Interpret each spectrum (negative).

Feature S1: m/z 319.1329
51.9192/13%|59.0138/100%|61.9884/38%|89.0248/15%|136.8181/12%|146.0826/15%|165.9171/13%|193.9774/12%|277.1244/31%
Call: Ion formula C13H23N2O5S-; adduct and structure open. Likely class: Carboxylic acids and derivatives. This scan alone may not settle the call. The spectrum may be mixed. RT 0.7 min. Energy setting: 30.
Annotated peaks: 146.0826 C6H12NO3- | 89.0248 C3H5O3- | 59.0138 C2H3O2-

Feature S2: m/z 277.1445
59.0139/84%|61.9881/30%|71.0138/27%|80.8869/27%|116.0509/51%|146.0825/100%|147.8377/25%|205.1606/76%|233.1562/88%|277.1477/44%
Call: Ion formula C16H21O4-; adduct and structure open. This scan alone may not settle the call. The spectrum may be mixed. RT 0.7 min. Energy setting: 30.

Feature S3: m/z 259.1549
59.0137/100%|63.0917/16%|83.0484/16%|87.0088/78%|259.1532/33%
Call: Likely formula C13H24O5 ([M-H]-, ion C13H23O5-). The spectrum may be mixed. RT 0.7 min. Energy setting: 30.
Annotated peaks: 259.1532 precursor | 87.0088 C3H3O3- | 59.0137 C2H3O2-

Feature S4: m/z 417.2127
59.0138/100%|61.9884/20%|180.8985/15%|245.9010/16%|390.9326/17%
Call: Tentative composition C20H33O9-. This scan alone may not settle the call. The spectrum may be mixed. RT 0.7 min. Energy setting: 30.
Annotated peaks: 59.0138 C2H3O2-

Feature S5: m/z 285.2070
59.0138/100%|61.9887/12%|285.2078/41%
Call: Ion formula C16H29O4-; adduct and structure open. This scan alone may not settle the call. The spectrum may be mixed. RT 0.7 min. Energy setting: 30.
Annotated peaks: 285.2078 precursor | 59.0138 C2H3O2-

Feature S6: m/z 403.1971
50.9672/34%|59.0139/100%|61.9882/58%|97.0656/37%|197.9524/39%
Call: Tentative composition C19H31O9-. This scan alone may not settle the call. The spectrum may be mixed. RT 0.7 min. Energy setting: 30.
Annotated peaks: 97.0656 C6H9O- | 59.0139 C2H3O2-

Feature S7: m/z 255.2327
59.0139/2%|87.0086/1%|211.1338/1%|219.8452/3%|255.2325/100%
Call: Tentative composition C16H31O2-. RT 0.7 min. Energy setting: 30.

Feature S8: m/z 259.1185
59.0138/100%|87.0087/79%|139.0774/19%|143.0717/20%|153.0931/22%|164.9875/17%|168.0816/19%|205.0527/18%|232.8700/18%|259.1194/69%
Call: Ion formula C12H19O6-; adduct and structure open. This scan alone may not settle the call. The spectrum may be mixed. RT 0.7 min. Energy setting: 30.
Annotated peaks: 259.1194 precursor | 153.0931 C9H13O2- | 143.0717 C7H11O3- | 139.0774 C8H11O2- | 87.0087 C3H3O3- | 59.0138 C2H3O2-

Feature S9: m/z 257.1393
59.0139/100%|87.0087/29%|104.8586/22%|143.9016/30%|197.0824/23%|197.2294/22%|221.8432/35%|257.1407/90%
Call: Tentative composition C13H21O5-. The spectrum may be mixed. RT 0.7 min. Energy setting: 30.
Annotated peaks: 257.1407 precursor | 197.0824 C10H13O4- loss of C3H8O | 87.0087 C3H3O3- | 59.0139 C2H3O2-

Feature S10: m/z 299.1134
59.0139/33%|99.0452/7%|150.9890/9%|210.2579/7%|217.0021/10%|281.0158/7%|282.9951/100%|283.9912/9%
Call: Ion formula C14H19O7-; adduct and structure open. This ion alone may not settle the call. The spectrum may be mixed. RT 0.7 min. Energy setting: 30.

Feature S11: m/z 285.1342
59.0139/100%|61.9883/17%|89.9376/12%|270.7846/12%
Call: Ion formula C14H21O6-; adduct and structure open. This scan alone may not settle the call. The spectrum may be mixed. RT 0.7 min. Energy setting: 30.
Annotated peaks: 59.0139 C2H3O2-

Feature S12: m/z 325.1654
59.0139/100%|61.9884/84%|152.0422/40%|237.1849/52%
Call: Tentative composition C17H25O6-. The spectrum may be mixed. RT 0.7 min. Energy setting: 30.

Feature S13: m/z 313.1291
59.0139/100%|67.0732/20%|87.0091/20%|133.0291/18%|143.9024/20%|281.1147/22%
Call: Tentative composition C15H21O7-. The spectrum may be mixed. RT 0.7 min. Energy setting: 30.
Annotated peaks: 133.0291 C8H5O2- | 87.0091 C3H3O3- | 59.0139 C2H3O2-

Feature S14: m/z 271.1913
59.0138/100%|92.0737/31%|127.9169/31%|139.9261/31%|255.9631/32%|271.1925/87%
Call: Tentative composition C15H27O4-. The spectrum may be mixed. RT 0.7 min. Energy setting: 30.

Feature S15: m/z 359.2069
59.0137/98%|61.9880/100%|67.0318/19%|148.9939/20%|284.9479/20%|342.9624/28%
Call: Tentative composition C18H31O7-. This scan alone may not settle the call. Some main peaks are unassigned, so the spectrum may be mixed. The spectrum may be mixed. RT 0.7 min. Energy setting: 30.

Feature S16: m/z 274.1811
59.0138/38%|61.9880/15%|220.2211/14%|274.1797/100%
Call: Tentative composition C17H24NO2-. The spectrum may be mixed. RT 0.7 min. Energy setting: 30.
Annotated peaks: 274.1797 precursor | 59.0138 C2H3O2-

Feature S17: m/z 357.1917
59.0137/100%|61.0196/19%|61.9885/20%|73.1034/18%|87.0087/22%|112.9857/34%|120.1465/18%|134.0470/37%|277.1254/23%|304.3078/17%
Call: Tentative composition C18H29O7-. This scan alone may not settle the call. Some main peaks are unassigned, so the spectrum may be mixed. The spectrum may be mixed. RT 0.7 min. Energy setting: 30.

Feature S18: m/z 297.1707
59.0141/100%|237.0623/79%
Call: Tentative composition C16H25O5-. This ion alone may not settle the call. The spectrum may be mixed. RT 0.7 min. Energy setting: 30.
Annotated peaks: 59.0141 C2H3O2-

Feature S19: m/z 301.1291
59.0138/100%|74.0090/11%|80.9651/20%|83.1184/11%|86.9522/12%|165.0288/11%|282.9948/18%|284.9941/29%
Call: Tentative composition C14H21O7-. This scan alone may not settle the call. The spectrum may be mixed. RT 0.7 min. Energy setting: 30.

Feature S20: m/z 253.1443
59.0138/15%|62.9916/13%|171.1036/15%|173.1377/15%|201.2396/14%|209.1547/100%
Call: Likely formula C14H22O4 ([M-H]-, ion C14H21O4-). This scan alone may not settle the call. The spectrum may be mixed. RT 0.7 min. Energy setting: 30.
Annotated peaks: 209.1547 C13H21O2- loss of CO2 | 171.1036 C9H15O3- loss of C5H6O | 59.0138 C2H3O2-
Structure candidates for C14H22O4 [M-H]-, most likely first: C=C1C(=O)OC(CCCCCCCC)C1C(=O)O: 0.23 | 4-methyl-2-octyl-5-oxo-2H-furan-3-carboxylic acid, CCCCCCCCC1OC(=O)C(C)=C1C(=O)O: 0.04 | other: 0.73

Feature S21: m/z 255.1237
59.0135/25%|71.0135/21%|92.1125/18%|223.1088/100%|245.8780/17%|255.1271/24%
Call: Tentative composition C13H19O5-. This scan alone may not settle the call. The spectrum may be mixed. RT 0.7 min. Energy setting: 30.

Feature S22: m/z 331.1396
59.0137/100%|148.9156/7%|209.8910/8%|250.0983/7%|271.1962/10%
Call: Tentative composition C15H23O8-. The spectrum may be mixed. RT 0.7 min. Energy setting: 30.
Annotated peaks: 59.0137 C2H3O2-

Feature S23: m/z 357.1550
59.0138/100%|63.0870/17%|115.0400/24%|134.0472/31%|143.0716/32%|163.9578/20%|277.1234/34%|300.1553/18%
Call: Tentative composition C17H25O8-. The spectrum may be mixed. RT 0.7 min. Energy setting: 30.
Annotated peaks: 143.0716 C7H11O3- | 115.0400 C5H7O3- | 59.0138 C2H3O2-

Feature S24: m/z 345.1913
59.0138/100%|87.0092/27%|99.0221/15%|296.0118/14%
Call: Tentative composition C17H29O7-. The spectrum may be mixed. RT 0.7 min. Energy setting: 30.
Annotated peaks: 87.0092 C3H3O3- | 59.0138 C2H3O2-

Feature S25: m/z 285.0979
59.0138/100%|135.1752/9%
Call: Ion formula C13H17O7-; adduct and structure open. This scan alone may not settle the call. The spectrum may be mixed. RT 0.7 min. Energy setting: 30.
Annotated peaks: 59.0138 C2H3O2-

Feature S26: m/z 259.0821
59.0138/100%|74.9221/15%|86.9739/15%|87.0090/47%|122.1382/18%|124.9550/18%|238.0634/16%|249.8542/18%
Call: Tentative composition C11H15O7-. The spectrum may be mixed. RT 0.7 min. Energy setting: 30.
Annotated peaks: 87.0090 C3H3O3- | 59.0138 C2H3O2-
Structure candidates for C11H16O7 [M-H]-, most likely first: CC(=O)OC1C(C)OC(O)(C(C)=O)C1(O)C(C)=O: 0.08 | CC(=O)C1(O)OC(C)C(O)(C(C)=O)C1(O)C(C)=O: 0.04 | other: 0.88

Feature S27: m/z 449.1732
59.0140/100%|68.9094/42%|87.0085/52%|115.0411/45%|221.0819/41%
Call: Tentative composition C24H30ClO6-. RT 0.7 min. Energy setting: 30.
Annotated peaks: 221.0819 C12H13O4- | 87.0085 C3H3O3- | 59.0140 C2H3O2-
Structure candidates for C24H30O6 [M+Cl]-, most likely first: CC(=O)OCC(=O)C1(O)C(C)CC2C3CCC4=CC(=O)C=CC4(C)C3C(=O)CC21C: 0.09 | CC(=O)OCC(=O)C1(O)CCC2C3CC(C)C4=CC(=O)C=CC4(C)C3C(=O)CC21C: 0.03 | other: 0.88

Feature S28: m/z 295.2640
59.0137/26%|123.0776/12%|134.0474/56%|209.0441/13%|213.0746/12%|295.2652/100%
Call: Tentative composition C19H35O2-. This scan alone may not settle the call. The spectrum may be mixed. RT 0.7 min. Energy setting: 30.

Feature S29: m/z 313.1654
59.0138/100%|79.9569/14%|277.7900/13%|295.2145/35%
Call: Tentative composition C16H25O6-. The spectrum may be mixed. RT 0.7 min. Energy setting: 30.
Annotated peaks: 59.0138 C2H3O2-

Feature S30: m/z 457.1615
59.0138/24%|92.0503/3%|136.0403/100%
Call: Ranked ion formulas (unconfirmed): C23H25N2O8- 0.84. Top candidate: [M-H]- of C23H26N2O8. Assuming C23H25N2O8-: main product ions: 136.0403 C7H6NO2-, 59.0138 C2H3O2-. RT 0.7 min. Energy setting: 30.

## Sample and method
Instrument: Thermo Orbitrap ID-X Tribrid
Study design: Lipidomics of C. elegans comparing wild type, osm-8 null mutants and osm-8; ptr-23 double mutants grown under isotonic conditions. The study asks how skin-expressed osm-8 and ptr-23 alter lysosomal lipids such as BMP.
Sample: run type: pooled QC; method: negative mode lipidomics, C18; material: Worms; chromatography: Reversed phase; Thermo Accucore Vanquish C18+ UHPLC (100 x 2.1mm, 1.5um)
Title: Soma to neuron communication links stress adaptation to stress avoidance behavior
